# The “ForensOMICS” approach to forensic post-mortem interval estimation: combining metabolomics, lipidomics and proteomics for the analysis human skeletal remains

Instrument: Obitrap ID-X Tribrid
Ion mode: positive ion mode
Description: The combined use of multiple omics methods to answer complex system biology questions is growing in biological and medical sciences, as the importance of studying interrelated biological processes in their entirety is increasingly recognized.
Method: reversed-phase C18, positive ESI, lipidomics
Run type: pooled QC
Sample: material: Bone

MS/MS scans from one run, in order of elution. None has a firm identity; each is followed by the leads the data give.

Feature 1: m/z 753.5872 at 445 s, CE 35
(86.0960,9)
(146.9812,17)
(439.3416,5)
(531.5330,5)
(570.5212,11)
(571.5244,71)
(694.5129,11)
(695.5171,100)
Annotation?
Ion formula probably C41H83N2NaO6P+. Class: Sphingolipids.
Peak formulas, by exact mass: 86.0960 C5H12N+; 146.9812 C2H5NaO4P+; 694.5129 C38H74NNaO6P+

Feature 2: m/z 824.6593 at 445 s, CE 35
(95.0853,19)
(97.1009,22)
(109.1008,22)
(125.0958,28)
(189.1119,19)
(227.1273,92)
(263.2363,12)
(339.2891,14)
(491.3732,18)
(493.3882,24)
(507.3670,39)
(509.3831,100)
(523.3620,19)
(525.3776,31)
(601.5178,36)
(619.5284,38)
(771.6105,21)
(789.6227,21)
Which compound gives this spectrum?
Ion formula probably C48H90NO9+.
Peak formulas, by exact mass: 95.0853 C7H11+; 97.1009 C7H13+; 109.1008 C8H13+; 125.0958 C8H13O+; 189.1119 C9H17O4+; 227.1273 C12H19O4+; 263.2363 C18H31O+; 339.2891 C21H39O3+; 491.3732 C30H51O5+; 493.3882 C30H53O5+; 507.3670 C30H51O6+; 509.3831 C30H53O6+; 523.3620 C30H51O7+; 525.3776 C30H53O7+; 601.5178 C39H69O4+; 619.5284 C39H71O5+; 771.6105 C48H83O7+; 789.6227 C48H85O8+

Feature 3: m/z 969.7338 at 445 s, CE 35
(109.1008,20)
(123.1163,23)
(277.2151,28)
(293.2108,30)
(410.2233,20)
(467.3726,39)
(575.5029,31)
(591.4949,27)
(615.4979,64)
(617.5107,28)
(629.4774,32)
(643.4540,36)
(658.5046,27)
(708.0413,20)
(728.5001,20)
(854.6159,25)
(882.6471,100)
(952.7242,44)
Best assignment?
Fragments with one fitting formula: 123.1163 C9H15+, 109.1008 C8H13+. Formula: undetermined. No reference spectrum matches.

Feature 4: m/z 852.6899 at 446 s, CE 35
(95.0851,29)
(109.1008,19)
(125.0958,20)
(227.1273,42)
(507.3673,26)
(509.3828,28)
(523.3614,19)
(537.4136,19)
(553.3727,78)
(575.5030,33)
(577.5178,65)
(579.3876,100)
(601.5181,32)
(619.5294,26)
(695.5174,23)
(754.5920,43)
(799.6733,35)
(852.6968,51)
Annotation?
Fragments with one fitting formula: 125.0958 C8H13O+, 109.1008 C8H13+, 95.0851 C7H11+. Formula: undetermined. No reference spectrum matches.

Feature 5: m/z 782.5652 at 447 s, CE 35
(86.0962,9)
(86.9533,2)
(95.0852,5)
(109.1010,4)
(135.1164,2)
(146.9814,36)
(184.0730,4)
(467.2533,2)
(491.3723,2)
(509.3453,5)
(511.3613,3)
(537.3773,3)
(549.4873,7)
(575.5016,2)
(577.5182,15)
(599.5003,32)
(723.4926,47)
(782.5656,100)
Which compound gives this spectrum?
Ion formula probably C42H82NNaO8P+. Class: Glycerophospholipids.
Peak formulas, by exact mass: 86.0962 C5H12N+; 95.0852 C7H11+; 109.1010 C8H13+; 135.1164 C10H15+; 146.9814 C2H5NaO4P+; 467.2533 C23H41NaO6P+; 491.3723 C30H51O5+; 549.4873 C35H65O4+; 575.5016 C37H67O4+; 577.5182 C37H69O4+; 723.4926 C39H73NaO8P+; 782.5656 precursor

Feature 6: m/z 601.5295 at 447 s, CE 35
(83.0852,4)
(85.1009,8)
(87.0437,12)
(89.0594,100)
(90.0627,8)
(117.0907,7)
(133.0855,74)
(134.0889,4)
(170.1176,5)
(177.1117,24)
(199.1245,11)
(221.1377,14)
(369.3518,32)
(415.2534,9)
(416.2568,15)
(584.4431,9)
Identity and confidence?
Fragments with one fitting formula: 133.0855 C6H13O3+, 117.0907 C6H13O2+, 89.0594 C4H9O2+, 87.0437 C4H7O2+, 85.1009 C6H13+. Possible markers: 133.0855 (polyethylene glycol unit), 89.0594 (polyethylene glycol unit). Formula: undetermined. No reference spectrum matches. The spectrum may be mixed.

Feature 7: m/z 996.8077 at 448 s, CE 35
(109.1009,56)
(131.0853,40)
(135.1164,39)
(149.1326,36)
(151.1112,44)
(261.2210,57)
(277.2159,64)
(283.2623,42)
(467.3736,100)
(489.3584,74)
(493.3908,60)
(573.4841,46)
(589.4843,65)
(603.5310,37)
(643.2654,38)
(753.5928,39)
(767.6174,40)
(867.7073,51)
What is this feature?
Fragments with one fitting formula: 151.1112 C10H15O+, 149.1326 C11H17+, 135.1164 C10H15+, 131.0853 C10H11+, 109.1009 C8H13+. Formula: undetermined. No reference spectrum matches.

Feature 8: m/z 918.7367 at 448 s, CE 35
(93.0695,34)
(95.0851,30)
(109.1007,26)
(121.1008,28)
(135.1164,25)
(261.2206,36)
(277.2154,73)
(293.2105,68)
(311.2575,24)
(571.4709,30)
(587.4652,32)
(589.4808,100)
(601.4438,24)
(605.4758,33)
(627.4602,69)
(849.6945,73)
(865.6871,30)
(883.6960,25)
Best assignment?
Ion formula probably C55H100NO9+.
Peak formulas, by exact mass: 93.0695 C7H9+; 95.0851 C7H11+; 109.1007 C8H13+; 121.1008 C9H13+; 135.1164 C10H15+; 261.2206 C18H29O+; 277.2154 C18H29O2+; 293.2105 C18H29O3+; 311.2575 C19H35O3+; 571.4709 C37H63O4+; 587.4652 C37H63O5+; 589.4808 C37H65O5+; 601.4438 C37H61O6+; 605.4758 C37H65O6+; 865.6871 C55H93O7+; 883.6960 C55H95O8+
